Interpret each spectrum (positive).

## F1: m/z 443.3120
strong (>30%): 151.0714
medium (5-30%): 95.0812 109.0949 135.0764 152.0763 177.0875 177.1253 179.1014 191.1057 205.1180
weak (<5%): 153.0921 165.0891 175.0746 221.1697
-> Best ion formula, uncertain: C26H44NaO4+. It comes off at 8.2 min.
Assigned peaks: 205.1180 C11H18NaO2+; 191.1057 C12H15O2+; 179.1014 C9H16NaO2+; 177.1253 C12H17O+; 177.0875 C9H14NaO2+; 175.0746 C11H11O2+; 165.0891 C10H13O2+; 151.0714 C7H12NaO2+; 135.0764 C7H12NaO+

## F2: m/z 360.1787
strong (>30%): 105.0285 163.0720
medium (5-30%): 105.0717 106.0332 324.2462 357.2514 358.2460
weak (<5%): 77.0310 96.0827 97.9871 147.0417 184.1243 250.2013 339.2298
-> Best ion formula, uncertain: C20H26NO5+. Another ion of the same compound would help confirm this. Some main peaks are unassigned, so the spectrum may be mixed. It comes off at 7.7 min.

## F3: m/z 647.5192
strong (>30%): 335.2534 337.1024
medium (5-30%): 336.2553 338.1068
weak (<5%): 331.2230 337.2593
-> Composition C38H72NaO6+; not identified further. It comes off at 8.0 min.

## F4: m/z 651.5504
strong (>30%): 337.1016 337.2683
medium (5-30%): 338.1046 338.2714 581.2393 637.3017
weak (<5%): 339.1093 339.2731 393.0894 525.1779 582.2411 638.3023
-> Composition C38H76NaO6+; not identified further. Another ion of the same compound would help confirm this. It comes off at 8.6 min.

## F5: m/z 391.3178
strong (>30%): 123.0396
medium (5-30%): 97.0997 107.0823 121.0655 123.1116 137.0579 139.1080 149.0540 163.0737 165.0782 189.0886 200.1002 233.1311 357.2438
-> Small ions: 97.0997 C7H13+. Formula: undetermined. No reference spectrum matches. It comes off at 8.0 min.

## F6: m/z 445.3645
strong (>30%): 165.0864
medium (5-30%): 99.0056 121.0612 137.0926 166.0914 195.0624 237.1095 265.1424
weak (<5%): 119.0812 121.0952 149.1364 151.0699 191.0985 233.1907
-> Best ion formula, uncertain: C29H49O3+. This scan alone may not settle the call. Some main peaks are unassigned, so the spectrum may be mixed. It comes off at 8.4 min.

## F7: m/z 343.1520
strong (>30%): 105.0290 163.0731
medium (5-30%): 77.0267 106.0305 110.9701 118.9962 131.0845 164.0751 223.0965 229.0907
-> Composition C20H23O5+; not identified further. Some main peaks are unassigned, so the spectrum may be mixed. It comes off at 8.4 min.

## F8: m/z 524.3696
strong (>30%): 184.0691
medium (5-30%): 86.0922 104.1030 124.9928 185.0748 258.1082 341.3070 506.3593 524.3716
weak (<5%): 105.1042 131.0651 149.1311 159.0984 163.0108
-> Composition C26H55NO7P+; not identified further. This scan alone may not settle the call. It comes off at 7.4 min.

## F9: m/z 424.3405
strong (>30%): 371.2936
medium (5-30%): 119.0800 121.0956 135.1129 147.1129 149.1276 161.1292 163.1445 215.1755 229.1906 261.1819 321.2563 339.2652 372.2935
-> Best ion formula, uncertain: C25H46NO4+. Another ion of the same compound would help confirm this. Some main peaks are unassigned, so the spectrum may be mixed. It comes off at 7.2 min.

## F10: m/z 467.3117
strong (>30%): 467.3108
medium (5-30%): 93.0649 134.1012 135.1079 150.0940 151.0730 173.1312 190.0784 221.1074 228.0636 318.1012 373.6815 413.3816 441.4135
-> Best ion formula, uncertain: C28H44NaO4+. Another ion of the same compound would help confirm this. It comes off at 7.4 min.

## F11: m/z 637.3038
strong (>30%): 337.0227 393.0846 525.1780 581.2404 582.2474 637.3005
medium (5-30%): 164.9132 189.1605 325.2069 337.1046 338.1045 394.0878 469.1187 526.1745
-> Best ion formula, uncertain: C33H51O8P2+. It comes off at 8.6 min.
Assigned peaks: 637.3005 C33H51O8P2+ (precursor); 582.2474 C29H44O8P2+•; 581.2404 C29H43O8P2+ loss of C4H8; 525.1780 C25H35O8P2+; 393.0846 C15H23O8P2+; 337.1046 C20H17O5+; 189.1605 C14H21+
Ranked candidates for C33H50O8P2 [M+H]+: CC(C)(C)c1ccc(OP2(=O)OCC3(CO2)COP(=O)(Oc2ccc(C(C)(C)C)cc2C(C)(C)C)OC3)c(C(C)(C)C)c1, p=0.47; not listed, p=0.53

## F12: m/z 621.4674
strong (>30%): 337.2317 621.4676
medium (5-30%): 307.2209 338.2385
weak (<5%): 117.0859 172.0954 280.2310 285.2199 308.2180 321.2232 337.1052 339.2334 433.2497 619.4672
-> Best ion formula, uncertain: C35H66NaO7+. It comes off at 8.5 min.
Assigned peaks: 621.4676 C35H66NaO7+ (precursor); 307.2209 C17H32NaO3+

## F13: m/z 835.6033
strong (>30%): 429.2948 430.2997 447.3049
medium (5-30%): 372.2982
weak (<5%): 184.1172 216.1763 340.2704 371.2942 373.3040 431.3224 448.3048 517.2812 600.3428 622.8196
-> Best ion formula, uncertain: C50H84NaO8+. Class: Steroids and steroid derivatives. It comes off at 7.2 min.

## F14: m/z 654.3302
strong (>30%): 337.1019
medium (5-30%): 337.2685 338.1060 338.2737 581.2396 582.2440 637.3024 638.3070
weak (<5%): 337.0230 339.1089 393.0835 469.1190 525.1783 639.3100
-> Best ion formula, uncertain: C33H54NO8P2+. It comes off at 8.6 min.

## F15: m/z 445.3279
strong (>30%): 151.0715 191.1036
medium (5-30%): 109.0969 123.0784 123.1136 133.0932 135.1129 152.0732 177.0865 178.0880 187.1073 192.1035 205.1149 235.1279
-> Best ion formula, uncertain: C28H45O4+. This scan alone may not settle the call. Some main peaks are unassigned, so the spectrum may be mixed. It comes off at 7.4 min.

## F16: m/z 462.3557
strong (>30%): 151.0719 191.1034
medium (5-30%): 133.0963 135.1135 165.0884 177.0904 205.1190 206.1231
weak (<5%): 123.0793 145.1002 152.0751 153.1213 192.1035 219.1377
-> Composition C28H48NO4+; not identified further. This scan alone may not settle the call. Some main peaks are unassigned, so the spectrum may be mixed. It comes off at 7.4 min.

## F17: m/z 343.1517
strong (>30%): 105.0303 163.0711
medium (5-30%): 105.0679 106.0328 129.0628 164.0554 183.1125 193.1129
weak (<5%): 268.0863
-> Composition C20H23O5+; not identified further. Some main peaks are unassigned, so the spectrum may be mixed. It comes off at 7.9 min.

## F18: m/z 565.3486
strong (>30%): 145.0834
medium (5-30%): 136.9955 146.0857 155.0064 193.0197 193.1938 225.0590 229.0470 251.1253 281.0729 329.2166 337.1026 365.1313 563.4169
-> Best ion formula, uncertain: C28H54O9P+. Class: Glycerophospholipids. It comes off at 8.1 min.
Assigned peaks: 365.1313 C15H26O8P+; 337.1026 C13H22O8P+; 251.1253 C14H19O4+; 229.0470 C13H9O4+; 193.1938 C14H25+; 145.0834 C7H13O3+

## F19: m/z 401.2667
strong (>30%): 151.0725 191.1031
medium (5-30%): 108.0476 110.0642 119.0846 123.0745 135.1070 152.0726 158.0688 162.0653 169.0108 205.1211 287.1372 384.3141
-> Composition C25H37O4+; not identified further. Some main peaks are unassigned, so the spectrum may be mixed. It comes off at 7.4 min.

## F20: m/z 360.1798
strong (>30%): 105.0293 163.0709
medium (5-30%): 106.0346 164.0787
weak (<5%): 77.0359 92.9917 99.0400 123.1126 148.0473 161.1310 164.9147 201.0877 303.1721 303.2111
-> Best ion formula, uncertain: C20H26NO5+. Another ion of the same compound would help confirm this. Some main peaks are unassigned, so the spectrum may be mixed. It comes off at 8.2 min.

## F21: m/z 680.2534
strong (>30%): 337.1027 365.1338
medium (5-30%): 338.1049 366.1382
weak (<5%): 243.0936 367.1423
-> Tentative formulas, best first: C32H42NO15+ 0.32. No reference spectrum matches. It comes off at 8.1 min.

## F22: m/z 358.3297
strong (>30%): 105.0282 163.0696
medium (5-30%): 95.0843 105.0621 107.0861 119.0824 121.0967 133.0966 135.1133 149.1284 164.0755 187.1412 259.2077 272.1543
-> Best ion formula, uncertain: C21H44NO3+. Some main peaks are unassigned, so the spectrum may be mixed. It comes off at 7.5 min.

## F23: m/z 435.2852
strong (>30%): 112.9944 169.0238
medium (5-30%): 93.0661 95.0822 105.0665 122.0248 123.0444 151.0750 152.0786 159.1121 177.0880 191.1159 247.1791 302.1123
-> Best ion formula, uncertain: C22H44O6P+. Some main peaks are unassigned, so the spectrum may be mixed. It comes off at 8.1 min.

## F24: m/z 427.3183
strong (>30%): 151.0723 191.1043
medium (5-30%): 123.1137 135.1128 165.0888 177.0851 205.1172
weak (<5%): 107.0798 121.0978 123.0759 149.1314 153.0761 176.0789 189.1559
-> Composition C28H43O3+; not identified further. This scan alone may not settle the call. Some main peaks are unassigned, so the spectrum may be mixed. It comes off at 7.4 min.

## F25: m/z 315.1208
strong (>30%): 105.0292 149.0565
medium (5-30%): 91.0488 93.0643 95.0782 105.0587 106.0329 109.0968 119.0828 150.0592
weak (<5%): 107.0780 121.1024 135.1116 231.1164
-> Composition C18H19O5+; not identified further. This scan alone may not settle the call. Some main peaks are unassigned, so the spectrum may be mixed. It comes off at 8.1 min.

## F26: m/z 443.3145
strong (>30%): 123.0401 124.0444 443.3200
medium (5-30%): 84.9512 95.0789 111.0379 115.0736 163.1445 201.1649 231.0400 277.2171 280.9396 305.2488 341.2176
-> Ion C28H43O4+, likely [M+H]+ of C28H42O4; structure open. Some main peaks are unassigned, so the spectrum may be mixed. It comes off at 7.7 min.

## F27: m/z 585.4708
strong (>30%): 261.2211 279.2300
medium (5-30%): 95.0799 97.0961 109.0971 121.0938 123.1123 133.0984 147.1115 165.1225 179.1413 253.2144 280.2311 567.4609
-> Composition C34H65O7+; not identified further. It comes off at 7.7 min.

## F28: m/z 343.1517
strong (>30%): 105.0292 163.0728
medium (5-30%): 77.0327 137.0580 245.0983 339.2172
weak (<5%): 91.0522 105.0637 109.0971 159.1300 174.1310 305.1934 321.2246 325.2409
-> Best ion formula, uncertain: C20H23O5+. Some main peaks are unassigned, so the spectrum may be mixed. It comes off at 7.5 min.

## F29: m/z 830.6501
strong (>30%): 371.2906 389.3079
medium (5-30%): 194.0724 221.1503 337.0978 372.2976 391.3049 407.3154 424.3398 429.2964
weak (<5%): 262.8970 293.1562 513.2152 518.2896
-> Best ion formula, uncertain: C50H88NO8+. Another ion of the same compound would help confirm this. It comes off at 7.2 min.
Assigned peaks: 429.2964 C27H41O4+; 424.3398 C25H46NO4+; 407.3154 C28H41NO+•; 372.2976 C25H40O2+•; 371.2906 C25H39O2+; 293.1562 C13H25O7+; 221.1503 C14H21O2+

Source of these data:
Organism: Mus musculus
Acquired on: maXis
Material: feces
Strain: C57BL/6NHsd
Data set: Letrozole Treated Mice Fecal Metabolome
